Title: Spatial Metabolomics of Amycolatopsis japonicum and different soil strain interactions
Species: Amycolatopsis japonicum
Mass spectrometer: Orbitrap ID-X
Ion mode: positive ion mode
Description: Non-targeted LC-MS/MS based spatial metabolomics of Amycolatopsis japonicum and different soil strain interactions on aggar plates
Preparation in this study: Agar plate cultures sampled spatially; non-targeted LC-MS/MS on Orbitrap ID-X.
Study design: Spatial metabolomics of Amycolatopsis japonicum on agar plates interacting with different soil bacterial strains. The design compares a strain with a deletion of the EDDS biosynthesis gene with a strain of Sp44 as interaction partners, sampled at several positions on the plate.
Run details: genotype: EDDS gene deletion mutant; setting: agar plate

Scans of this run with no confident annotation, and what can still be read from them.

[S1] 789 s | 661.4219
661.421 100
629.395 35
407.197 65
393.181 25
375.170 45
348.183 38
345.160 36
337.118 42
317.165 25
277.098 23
Losses from the precursor: CH4O to 629.395. Ranked ion formulas (unconfirmed): C40H57N2O6+, score 0.30.

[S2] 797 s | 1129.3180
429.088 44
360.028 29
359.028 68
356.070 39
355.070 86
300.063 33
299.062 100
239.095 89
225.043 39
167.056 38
Likely siloxane background ion.

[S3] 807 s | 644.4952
460.285 17
459.281 12 C20H43O11+ (loss of C12H27N)
178.116 3
177.112 10 C8H17O4+
134.089 13
133.086 54 C6H13O3+
131.070 2
90.063 14
89.059 100 C4H9O2+
87.044 8 C4H7O2+
Ion C32H70NO11+, likely [M+NH4]+ of C32H66O11; structure open.
Candidates for C32H66O11 [M+NH4]+, with the chance of each: CCCCCCCCCCCCOCCOCCOCCOCCOCCOCCOCCOCCOCCOCCO: 37%; CC(C)CC(C)CC(CC(C)C)OCCOCCOCCOCCOCCOCCOCCOCCOCCOCCO: 6%; CCCCCCCCCCC(C)OCCOCCOCCOCCOCCOCCOCCOCCOCCOCCO (in silico): 4%; not listed: 53%

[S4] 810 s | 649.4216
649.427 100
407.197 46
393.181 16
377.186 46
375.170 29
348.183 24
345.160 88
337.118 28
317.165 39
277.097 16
Ranked ion formulas (unconfirmed): C39H57N2O6+, score 0.40.

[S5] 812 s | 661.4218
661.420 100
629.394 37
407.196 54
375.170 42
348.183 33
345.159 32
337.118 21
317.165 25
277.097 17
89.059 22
Losses from the precursor: CH4O to 629.394. Fragments with one fitting formula: 89.059 C4H9O2+. Possible markers: 89.059 (polyethylene glycol unit).

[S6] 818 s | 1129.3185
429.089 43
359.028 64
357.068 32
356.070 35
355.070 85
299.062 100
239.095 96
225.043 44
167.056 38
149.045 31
Likely siloxane background ion.

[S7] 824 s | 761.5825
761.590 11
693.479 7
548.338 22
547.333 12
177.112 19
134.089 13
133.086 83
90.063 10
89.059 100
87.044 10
Ion C38H82NO13+, likely [M+NH4]+ of C38H78O13; structure open. The selected precursor is its M+1 isotope peak.

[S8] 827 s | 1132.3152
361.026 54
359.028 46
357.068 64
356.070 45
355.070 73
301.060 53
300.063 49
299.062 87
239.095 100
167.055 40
Likely siloxane background ion.

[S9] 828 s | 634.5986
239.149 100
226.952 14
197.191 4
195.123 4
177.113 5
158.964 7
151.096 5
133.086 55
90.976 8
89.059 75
Fragments with one fitting formula: 151.096 C6H15O4+, 133.086 C6H13O3+, 89.059 C4H9O2+. Possible markers: 133.086 (polyethylene glycol unit), 89.059 (polyethylene glycol unit).

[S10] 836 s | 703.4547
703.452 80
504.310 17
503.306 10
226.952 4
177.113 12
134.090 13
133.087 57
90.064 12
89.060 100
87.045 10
Fragments with one fitting formula: 89.060 C4H9O2+, 87.045 C4H7O2+. Possible markers: 89.060 (polyethylene glycol unit).

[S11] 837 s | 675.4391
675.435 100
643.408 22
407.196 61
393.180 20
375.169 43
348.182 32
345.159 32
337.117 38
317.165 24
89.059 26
Fragments with one fitting formula: 89.059 C4H9O2+. Possible markers: 89.059 (polyethylene glycol unit).
